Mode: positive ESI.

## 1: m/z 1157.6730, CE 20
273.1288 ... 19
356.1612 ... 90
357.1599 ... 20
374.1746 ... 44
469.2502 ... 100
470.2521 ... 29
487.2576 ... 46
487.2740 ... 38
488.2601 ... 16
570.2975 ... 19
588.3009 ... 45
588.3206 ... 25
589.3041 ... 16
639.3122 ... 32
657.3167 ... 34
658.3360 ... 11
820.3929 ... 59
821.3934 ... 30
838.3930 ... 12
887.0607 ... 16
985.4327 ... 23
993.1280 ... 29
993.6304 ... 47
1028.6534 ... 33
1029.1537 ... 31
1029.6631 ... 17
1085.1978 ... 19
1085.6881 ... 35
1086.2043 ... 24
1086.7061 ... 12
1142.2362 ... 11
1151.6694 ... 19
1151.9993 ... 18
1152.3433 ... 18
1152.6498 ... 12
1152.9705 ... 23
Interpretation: Reads as multiply charged ion. This ion alone may not settle the call. Estimated probability 0.90. The spectrum may be mixed. Eluted at 2.6 min.

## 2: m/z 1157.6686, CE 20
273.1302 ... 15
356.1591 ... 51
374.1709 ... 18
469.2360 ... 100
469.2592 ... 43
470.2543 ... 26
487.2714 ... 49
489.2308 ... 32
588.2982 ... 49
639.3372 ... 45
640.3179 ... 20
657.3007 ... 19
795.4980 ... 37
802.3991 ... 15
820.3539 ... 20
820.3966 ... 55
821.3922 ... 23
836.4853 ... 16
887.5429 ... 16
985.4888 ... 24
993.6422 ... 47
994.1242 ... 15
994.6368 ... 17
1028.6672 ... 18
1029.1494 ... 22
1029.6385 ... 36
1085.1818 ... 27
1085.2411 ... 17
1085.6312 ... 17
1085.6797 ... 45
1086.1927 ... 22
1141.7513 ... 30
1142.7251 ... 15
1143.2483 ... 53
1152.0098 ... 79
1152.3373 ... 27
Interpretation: Reads as multiply charged ion. This ion alone may not settle the call. Estimated probability 0.90. The spectrum may be mixed. Eluted at 2.6 min.

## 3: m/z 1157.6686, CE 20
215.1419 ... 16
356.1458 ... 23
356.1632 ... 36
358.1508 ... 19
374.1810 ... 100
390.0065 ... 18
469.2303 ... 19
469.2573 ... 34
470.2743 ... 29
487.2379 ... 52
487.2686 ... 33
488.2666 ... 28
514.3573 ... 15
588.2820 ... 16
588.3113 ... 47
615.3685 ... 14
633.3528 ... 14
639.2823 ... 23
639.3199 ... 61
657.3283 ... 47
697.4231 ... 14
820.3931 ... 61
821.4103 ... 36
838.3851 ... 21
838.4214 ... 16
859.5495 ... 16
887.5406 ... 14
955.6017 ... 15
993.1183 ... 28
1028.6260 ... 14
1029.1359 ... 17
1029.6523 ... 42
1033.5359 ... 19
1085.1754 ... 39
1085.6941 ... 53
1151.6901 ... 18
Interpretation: Reads as multiply charged ion. This ion alone may not settle the call. Estimated probability 0.90. The spectrum may be mixed. Eluted at 2.6 min.

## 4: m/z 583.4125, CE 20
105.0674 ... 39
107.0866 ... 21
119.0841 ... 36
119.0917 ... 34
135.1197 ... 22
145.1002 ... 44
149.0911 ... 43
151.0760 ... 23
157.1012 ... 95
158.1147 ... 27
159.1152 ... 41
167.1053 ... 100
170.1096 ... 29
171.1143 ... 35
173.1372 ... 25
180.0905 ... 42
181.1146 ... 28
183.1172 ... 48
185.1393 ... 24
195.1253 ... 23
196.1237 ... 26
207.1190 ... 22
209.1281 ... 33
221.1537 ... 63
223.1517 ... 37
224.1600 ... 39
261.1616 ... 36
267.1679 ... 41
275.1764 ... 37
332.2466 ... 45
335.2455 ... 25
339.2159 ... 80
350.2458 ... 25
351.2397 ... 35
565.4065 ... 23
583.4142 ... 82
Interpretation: Tentative composition C40H55O3+. Some main peaks are unassigned, so the spectrum may be mixed. Eluted at 2.6 min.

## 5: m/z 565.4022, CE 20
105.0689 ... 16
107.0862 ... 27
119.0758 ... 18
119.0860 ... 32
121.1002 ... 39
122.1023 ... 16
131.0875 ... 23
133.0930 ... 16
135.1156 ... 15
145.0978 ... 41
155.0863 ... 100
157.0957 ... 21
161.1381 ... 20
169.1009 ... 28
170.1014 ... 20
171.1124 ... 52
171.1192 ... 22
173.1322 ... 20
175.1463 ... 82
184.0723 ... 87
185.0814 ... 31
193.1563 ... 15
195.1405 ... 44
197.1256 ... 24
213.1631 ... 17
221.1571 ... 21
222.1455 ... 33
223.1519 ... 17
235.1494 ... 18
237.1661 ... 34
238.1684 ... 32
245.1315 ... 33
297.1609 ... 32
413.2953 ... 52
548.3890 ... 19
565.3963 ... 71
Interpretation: Small ions: 119.0860 C9H11+, 107.0862 C8H11+. Eluted at 2.6 min.

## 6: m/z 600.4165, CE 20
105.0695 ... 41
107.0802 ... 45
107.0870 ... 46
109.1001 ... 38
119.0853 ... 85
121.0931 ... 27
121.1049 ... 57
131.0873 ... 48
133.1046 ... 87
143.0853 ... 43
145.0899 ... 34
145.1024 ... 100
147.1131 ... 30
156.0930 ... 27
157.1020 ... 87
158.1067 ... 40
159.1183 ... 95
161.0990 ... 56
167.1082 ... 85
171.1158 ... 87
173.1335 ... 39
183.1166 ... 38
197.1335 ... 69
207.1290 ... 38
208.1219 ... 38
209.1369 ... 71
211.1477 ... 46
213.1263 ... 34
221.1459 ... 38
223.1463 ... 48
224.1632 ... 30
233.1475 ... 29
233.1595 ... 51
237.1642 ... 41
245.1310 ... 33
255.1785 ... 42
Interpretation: Small ions: 107.0870 C8H11+, 107.0802 C3H11N2O2+. Eluted at 2.6 min.

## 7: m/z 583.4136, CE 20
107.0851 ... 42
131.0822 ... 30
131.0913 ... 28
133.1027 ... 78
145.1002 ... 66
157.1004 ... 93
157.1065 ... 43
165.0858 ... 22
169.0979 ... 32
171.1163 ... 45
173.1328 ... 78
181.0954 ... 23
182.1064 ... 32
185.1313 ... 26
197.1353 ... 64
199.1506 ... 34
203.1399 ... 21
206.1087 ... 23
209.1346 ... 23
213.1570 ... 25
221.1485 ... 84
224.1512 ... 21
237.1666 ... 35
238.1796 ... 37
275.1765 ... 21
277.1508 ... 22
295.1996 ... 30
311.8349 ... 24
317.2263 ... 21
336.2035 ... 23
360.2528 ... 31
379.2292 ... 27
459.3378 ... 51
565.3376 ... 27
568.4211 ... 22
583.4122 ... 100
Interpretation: Tentative composition C40H55O3+. Some main peaks are unassigned, so the spectrum may be mixed. Eluted at 2.6 min.

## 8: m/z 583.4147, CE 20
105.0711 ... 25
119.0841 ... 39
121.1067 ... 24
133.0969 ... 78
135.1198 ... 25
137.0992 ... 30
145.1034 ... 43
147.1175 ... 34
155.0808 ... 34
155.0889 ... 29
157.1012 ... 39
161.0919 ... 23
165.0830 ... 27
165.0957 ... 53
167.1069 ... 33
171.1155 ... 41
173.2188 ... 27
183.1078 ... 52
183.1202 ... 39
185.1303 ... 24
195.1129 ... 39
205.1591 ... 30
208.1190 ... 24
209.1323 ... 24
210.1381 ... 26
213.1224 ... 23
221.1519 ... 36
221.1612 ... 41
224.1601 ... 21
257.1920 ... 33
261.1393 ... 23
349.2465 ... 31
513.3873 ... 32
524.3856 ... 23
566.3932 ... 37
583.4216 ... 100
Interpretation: Tentative composition C40H55O3+. Some main peaks are unassigned, so the spectrum may be mixed. Eluted at 2.6 min.

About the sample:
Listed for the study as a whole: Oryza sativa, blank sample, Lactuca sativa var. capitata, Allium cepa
Mass spectrometer: Waters Xevo G2 Q-Tof
Sample metadata: organism: Citrullus lanatus subsp. Vulgaris; growth med: soil (promix and vermiculite); tissue: leaf, stem; cultivar: sugar moon
Study: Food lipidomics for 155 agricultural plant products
